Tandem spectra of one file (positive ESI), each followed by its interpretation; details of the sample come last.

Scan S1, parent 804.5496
# Intense, over 20%
184.0744 [C5H15NO4P+], 146.9833
# Moderate, 5 to 20%
804.5541 [C46H79NO8P+ precursor], 800.5750, 749.5017, 625.5195, 603.5288, 125.0006 [C2H6O4P+], 86.0970 [C5H12N+]
# Faint, up to 5%
802.5928, 802.5211, 801.5891, 604.5370, 502.3304, 166.0637, 137.1318
A weak lead: PC 38:7, C46H78NO8P, [M+H]+. This scan alone may not settle the call. Estimated probability 0.65. Elutes at 681 s.

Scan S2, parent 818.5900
# Intense, over 20%
818.5948, 184.0742 [C5H15NO4P+]
# Moderate, 5 to 20%
816.5909, 815.5598, 814.6367, 814.5708, 800.5864 [C44H83NO9P+], 502.3275, 185.0779
# Faint, up to 5%
815.6191, 815.4050, 815.0706, 184.1027, 86.0964
C44H85NO10P+; most likely C44H84NO10P as [M+H]+. No structure assigned. Likely class: Glycerophospholipids. Estimated probability 0.89. Elutes at 688 s.

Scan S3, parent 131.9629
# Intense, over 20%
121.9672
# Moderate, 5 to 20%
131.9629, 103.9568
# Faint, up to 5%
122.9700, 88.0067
Likely inorganic or metal-containing ion. Estimated probability 0.80. Elutes at 690 s.

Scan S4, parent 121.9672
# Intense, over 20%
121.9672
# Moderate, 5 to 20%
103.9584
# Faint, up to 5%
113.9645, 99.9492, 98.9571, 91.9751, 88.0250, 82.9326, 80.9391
Likely inorganic or metal-containing ion. Estimated probability 0.80. Elutes at 691 s.

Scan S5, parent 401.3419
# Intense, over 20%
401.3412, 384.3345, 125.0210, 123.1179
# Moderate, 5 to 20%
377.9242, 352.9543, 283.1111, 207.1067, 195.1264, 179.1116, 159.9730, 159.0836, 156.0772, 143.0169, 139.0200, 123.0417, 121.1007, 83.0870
Tentative composition C27H45O2+. Some main peaks are unassigned, so the spectrum may be mixed. Elutes at 693 s.

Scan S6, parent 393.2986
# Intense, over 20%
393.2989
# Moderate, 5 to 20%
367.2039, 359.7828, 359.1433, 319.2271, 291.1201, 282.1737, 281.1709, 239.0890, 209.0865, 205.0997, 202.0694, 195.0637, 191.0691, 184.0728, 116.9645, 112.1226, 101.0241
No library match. No confident formula. Elutes at 695 s.

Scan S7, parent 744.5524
# Intense, over 20%
184.0742 [C5H15NO4P+]
# Moderate, 5 to 20%
744.5556 [C41H79NO8P+ precursor], 742.4453, 741.4340, 602.5271 [C35H73NO4P+], 601.5295, 125.0003 [C2H6O4P+]
# Faint, up to 5%
243.0907, 135.1153, 123.0809, 83.0832
Tentative composition C41H79NO8P+. Likely class: Glycerophospholipids. Estimated probability 0.86. Elutes at 695 s.

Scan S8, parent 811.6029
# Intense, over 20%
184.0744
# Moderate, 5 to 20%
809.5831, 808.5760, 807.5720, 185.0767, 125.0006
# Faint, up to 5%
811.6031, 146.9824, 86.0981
Lipid PC 38:4 (C46H84NO8P, [M+H]+); chains and positions are not fixed. What was isolated is the M+1 isotope of that ion. Estimated probability 0.90. Elutes at 700 s.

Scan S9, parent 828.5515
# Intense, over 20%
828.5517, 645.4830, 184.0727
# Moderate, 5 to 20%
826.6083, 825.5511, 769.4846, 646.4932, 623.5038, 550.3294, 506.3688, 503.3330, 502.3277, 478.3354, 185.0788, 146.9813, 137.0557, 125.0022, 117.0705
Tentative composition C46H80NNaO8P+. Elutes at 700 s.

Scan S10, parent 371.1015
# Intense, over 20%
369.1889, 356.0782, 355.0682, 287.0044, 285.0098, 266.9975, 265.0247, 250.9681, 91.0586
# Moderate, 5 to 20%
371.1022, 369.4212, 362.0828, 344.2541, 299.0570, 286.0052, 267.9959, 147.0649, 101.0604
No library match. No confident formula. Elutes at 704 s.

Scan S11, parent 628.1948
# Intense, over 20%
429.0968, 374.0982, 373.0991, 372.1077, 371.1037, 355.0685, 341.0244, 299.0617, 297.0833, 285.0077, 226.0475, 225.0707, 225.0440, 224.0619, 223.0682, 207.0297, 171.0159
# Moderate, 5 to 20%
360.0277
Likely siloxane background ion. This scan alone may not settle the call. Estimated probability 0.93. Elutes at 705 s.

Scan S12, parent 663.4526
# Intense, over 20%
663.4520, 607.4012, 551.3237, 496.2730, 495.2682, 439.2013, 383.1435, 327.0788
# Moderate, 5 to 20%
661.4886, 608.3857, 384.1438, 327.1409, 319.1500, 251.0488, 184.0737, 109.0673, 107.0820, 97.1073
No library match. No confident formula. Elutes at 708 s.

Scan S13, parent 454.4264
# Intense, over 20%
454.4262 [C28H56NO3+ precursor], 437.4193, 436.4170 [C28H54NO2+], 270.3168 [C18H40N+], 184.1336 [C10H18NO2+]
# Moderate, 5 to 20%
411.2173, 267.1278, 225.0192, 166.1270, 138.1272, 123.0434, 85.1023 [C6H13+]
# Faint, up to 5%
428.7637, 408.4153, 406.7419, 199.0726, 181.0828, 97.1012 [C7H13+]
Composition C28H56NO3+; not identified further. This scan alone may not settle the call. Estimated probability 0.93. Elutes at 715 s.

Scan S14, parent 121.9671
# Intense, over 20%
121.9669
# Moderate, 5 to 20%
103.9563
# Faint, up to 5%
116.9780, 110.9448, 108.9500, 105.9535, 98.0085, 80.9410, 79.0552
Likely inorganic or metal-containing ion. Estimated probability 0.80. Elutes at 724 s.

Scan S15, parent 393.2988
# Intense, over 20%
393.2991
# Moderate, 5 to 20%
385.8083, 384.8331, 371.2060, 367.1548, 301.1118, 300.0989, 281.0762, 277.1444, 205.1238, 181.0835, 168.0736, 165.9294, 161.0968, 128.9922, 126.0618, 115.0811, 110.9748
Tentative composition C22H42NaO4+. This ion alone may not settle the call. Elutes at 728 s.

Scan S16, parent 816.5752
# Intense, over 20%
184.0744 [C5H15NO4P+]
# Moderate, 5 to 20%
816.5745 [C44H83NO10P+ precursor], 814.6923, 813.6901, 813.6210, 812.6194, 185.0779, 125.0016
# Faint, up to 5%
814.6307
Likely the lipid PC 36:3;O2 (C44H82NO10P, [M+H]+). This scan alone may not settle the call. Estimated probability 0.76. Elutes at 734 s.

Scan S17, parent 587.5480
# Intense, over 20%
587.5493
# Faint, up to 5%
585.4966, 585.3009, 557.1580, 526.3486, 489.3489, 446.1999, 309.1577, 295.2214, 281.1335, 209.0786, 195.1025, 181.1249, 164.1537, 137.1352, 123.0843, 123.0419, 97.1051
Composition C36H72N2NaO2+; not identified further. This ion alone may not settle the call. Elutes at 738 s.

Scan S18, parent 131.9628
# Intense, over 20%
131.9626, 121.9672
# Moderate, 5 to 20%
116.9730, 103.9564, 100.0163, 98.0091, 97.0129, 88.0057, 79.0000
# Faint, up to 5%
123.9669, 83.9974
Likely inorganic or metal-containing ion. Estimated probability 0.80. Elutes at 741 s.

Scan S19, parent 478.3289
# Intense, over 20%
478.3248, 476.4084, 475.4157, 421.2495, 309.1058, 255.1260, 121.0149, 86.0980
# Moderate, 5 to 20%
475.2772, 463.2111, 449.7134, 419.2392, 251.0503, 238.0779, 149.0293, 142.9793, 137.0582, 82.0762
Tentative composition C24H49NO6P+. This scan alone may not settle the call. Elutes at 767 s.

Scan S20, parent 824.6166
# Intense, over 20%
184.0742 [C5H15NO4P+]
# Moderate, 5 to 20%
824.6132 [C47H87NO8P+ precursor], 821.6004
# Faint, up to 5%
822.6583, 277.1427, 259.9518, 185.0738
Tentative composition C47H87NO8P+. Likely class: Glycerophospholipids. Estimated probability 0.82. Elutes at 768 s.

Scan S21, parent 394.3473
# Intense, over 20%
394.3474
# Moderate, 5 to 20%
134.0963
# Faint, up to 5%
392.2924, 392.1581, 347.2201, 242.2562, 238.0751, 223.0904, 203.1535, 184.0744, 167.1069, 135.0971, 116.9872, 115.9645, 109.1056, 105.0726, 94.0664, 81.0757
Tentative composition C28H44N+. This scan alone may not settle the call. Elutes at 771 s.

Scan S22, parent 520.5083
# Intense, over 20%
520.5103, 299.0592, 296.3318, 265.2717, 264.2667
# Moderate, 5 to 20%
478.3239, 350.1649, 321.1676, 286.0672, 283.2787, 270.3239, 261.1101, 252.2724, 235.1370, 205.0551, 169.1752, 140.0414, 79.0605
Tentative composition C34H66NO2+. Some main peaks are unassigned, so the spectrum may be mixed. Elutes at 775 s.

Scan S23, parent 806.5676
# Intense, over 20%
806.5637, 184.0740 [C5H15NO4P+], 146.9840 [C4H4O4P+]
# Moderate, 5 to 20%
747.5016 [C43H72O8P+], 665.5798, 625.5126, 623.5068, 601.5226 [C39H69O4+], 185.0788, 125.0015, 86.0974 [C5H12N+]
# Faint, up to 5%
804.5436, 749.5154, 502.3303, 164.9924
C46H81NO8P+; most likely C46H80NO8P as [M+H]+. No structure assigned. Estimated probability 0.86. Elutes at 787 s.

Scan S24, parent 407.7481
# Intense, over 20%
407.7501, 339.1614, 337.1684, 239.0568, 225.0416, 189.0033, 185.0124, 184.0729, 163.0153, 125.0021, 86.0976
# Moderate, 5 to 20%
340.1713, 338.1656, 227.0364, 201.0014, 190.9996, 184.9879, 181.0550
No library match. No confident formula. Elutes at 787 s.

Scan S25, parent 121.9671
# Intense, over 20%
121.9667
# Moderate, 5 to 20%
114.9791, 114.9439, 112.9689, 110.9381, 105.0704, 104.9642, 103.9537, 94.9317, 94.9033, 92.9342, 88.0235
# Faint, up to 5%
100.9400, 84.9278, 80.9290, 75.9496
Likely inorganic or metal-containing ion. Estimated probability 0.65. Elutes at 793 s.

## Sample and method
Organism: Mus musculus
Mass spectrometer: maXis 4G
Dose: 10x dilution
Setting: specific-pathogen-free
Extract: methanol
Material: portal vein blood plasma
Data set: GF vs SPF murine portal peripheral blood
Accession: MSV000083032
